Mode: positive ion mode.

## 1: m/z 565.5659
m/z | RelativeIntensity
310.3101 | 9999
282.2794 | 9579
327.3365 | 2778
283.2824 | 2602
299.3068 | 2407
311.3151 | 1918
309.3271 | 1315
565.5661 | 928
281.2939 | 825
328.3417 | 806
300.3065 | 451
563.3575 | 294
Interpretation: Likely N-[2-(hexadecanoylamino)ethyl]octadecanamide, CCCCCCCCCCCCCCCCCC(=O)NCCNC(=O)CCCCCCCCCCCCCCC or a close isomer (C36H72N2O2, [M+H]+). Likely class: Fatty Acyls. tR 587 s.
Peak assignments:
m/z 281.2939 C18H37N2+
m/z 282.2794 C18H36NO+
m/z 299.3068 C18H39N2O+
m/z 309.3271 C20H41N2+
m/z 310.3101 C20H40NO+
m/z 327.3365 C20H43N2O+
m/z 565.5661 C36H73N2O2+ precursor
Structure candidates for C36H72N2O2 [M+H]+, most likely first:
N-[2-(hexadecanoylamino)ethyl]octadecanamide, CCCCCCCCCCCCCCCCCC(=O)NCCNC(=O)CCCCCCCCCCCCCCC 0.73
something else 0.27

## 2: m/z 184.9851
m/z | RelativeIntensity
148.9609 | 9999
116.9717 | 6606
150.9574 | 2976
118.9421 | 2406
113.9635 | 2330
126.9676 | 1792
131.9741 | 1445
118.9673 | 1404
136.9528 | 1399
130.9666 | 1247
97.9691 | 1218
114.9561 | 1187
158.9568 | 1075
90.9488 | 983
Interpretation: Reads as inorganic or metal-containing ion. tR 736 s.

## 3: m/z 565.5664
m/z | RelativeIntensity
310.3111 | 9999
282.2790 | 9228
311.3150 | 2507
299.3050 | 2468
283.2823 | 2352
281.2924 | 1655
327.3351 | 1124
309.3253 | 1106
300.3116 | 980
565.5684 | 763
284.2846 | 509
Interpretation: Likely N-[2-(hexadecanoylamino)ethyl]octadecanamide, CCCCCCCCCCCCCCCCCC(=O)NCCNC(=O)CCCCCCCCCCCCCCC or a close isomer (C36H72N2O2, [M+H]+). Likely class: Fatty Acyls. tR 586 s.
Peak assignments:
m/z 281.2924 C18H37N2+
m/z 282.2790 C18H36NO+
m/z 299.3050 C18H39N2O+
m/z 309.3253 C20H41N2+
m/z 310.3111 C20H40NO+
m/z 327.3351 C20H43N2O+
m/z 565.5684 C36H73N2O2+ precursor
Structure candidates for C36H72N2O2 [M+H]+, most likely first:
N-[2-(hexadecanoylamino)ethyl]octadecanamide, CCCCCCCCCCCCCCCCCC(=O)NCCNC(=O)CCCCCCCCCCCCCCC 0.73
something else 0.27

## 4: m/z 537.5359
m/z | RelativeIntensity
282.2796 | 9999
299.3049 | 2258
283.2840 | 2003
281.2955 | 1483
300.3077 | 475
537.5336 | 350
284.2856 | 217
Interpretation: [M+H]+ of C34H68N2O2; a weak lead is N-[2-(hexadecanoylamino)ethyl]hexadecanamide, CCCCCCCCCCCCCCCC(=O)NCCNC(=O)CCCCCCCCCCCCCCC or something close to it. tR 690 s.
Peak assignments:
m/z 281.2955 C18H37N2+
m/z 282.2796 C18H36NO+
m/z 299.3049 C18H39N2O+
m/z 537.5336 C34H69N2O2+ precursor
Structure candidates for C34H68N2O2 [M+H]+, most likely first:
N-[2-(hexadecanoylamino)ethyl]hexadecanamide, CCCCCCCCCCCCCCCC(=O)NCCNC(=O)CCCCCCCCCCCCCCC 0.68
something else 0.32

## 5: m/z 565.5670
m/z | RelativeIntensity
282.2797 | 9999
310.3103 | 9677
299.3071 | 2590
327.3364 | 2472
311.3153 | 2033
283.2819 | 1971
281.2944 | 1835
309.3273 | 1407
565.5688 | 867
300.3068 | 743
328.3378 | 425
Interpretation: Likely N-[2-(hexadecanoylamino)ethyl]octadecanamide, CCCCCCCCCCCCCCCCCC(=O)NCCNC(=O)CCCCCCCCCCCCCCC or a close isomer (C36H72N2O2, [M+H]+). Likely class: Fatty Acyls. tR 589 s.
Peak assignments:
m/z 281.2944 C18H37N2+
m/z 282.2797 C18H36NO+
m/z 299.3071 C18H39N2O+
m/z 309.3273 C20H41N2+
m/z 310.3103 C20H40NO+
m/z 327.3364 C20H43N2O+
m/z 565.5688 C36H73N2O2+ precursor
Structure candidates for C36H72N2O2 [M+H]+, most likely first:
N-[2-(hexadecanoylamino)ethyl]octadecanamide, CCCCCCCCCCCCCCCCCC(=O)NCCNC(=O)CCCCCCCCCCCCCCC 0.73
something else 0.27

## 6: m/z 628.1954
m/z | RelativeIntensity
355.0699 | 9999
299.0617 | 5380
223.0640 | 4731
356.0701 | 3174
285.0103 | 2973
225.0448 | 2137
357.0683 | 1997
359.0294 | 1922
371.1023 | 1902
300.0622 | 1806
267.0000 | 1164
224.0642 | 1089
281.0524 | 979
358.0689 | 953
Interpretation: Reads as siloxane background ion. tR 540 s.

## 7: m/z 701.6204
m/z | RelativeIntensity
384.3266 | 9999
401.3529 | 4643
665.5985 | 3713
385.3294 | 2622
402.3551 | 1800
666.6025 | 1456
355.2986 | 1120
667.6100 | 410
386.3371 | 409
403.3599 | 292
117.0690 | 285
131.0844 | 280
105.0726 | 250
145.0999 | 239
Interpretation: Ion formula probably C44H81N2O4+. Likely class: Fatty Acyls. tR 544 s.
Peak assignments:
m/z 355.2986 C25H39O+
m/z 384.3266 C26H42NO+
m/z 401.3529 C26H45N2O+
m/z 665.5985 C44H77N2O2+
Structure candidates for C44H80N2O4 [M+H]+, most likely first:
CCCCCCC(O)CCCCCCCCCCC(=O)NCc1cccc(CNC(=O)CCCCCCCCCCC(O)CCCCCC)c1 0.28
CCCCCCC(O)CCCCCCCCCCC(=O)NCc1ccc(CNC(=O)CCCCCCCCCCC(O)CCCCCC)cc1 0.17
CCCCCCCC(O)CCCCCCCCCC(=O)NCc1cccc(CNC(=O)CCCCCCCCCC(O)CCCCCCC)c1 0.03
something else 0.52

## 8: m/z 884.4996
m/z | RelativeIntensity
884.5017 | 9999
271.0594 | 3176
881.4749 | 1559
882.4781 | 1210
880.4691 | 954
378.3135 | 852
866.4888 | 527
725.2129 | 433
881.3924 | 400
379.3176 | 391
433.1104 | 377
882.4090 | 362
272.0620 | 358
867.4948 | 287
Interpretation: Ion C45H74NO16+, likely [M+H]+ of C45H73NO16; structure open. Likely class: Steroids and steroid derivatives. A better scan would help confirm this. tR 232 s.
Peak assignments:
m/z 271.0594 C15H11O5+
m/z 378.3135 C27H40N+
m/z 866.4888 C45H72NO15+
m/z 884.5017 C45H74NO16+ precursor

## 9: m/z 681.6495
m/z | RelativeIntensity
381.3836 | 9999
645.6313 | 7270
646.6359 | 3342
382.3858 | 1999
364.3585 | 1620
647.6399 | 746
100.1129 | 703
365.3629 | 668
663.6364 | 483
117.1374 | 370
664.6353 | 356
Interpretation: [M+H]+ of C42H84N2O4; a weak lead is CCCCCCC(O)CCCCCCCCCCC(=O)NCCCCCCNC(=O)CCCCCCCCCCC(O)CCCCCC or something close to it. tR 549 s.
Peak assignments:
m/z 100.1129 C6H14N+
m/z 364.3585 C24H46NO+
m/z 381.3836 C24H49N2O+
m/z 645.6313 C42H81N2O2+
m/z 663.6364 C42H83N2O3+
Structure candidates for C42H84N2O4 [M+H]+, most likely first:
CCCCCCC(O)CCCCCCCCCCC(=O)NCCCCCCNC(=O)CCCCCCCCCCC(O)CCCCCC 0.51
CCCCCCCCC(O)CCCCCCCCC(=O)NCCCCCCNC(=O)CCCCCCCCC(O)CCCCCCCC 0.04
something else 0.45

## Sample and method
Sample origin: Solanum tuberosum
Instrument: maXis
Preparation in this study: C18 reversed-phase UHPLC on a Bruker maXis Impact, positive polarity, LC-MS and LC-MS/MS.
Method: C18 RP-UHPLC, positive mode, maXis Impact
Title: Food potato 2018
MassIVE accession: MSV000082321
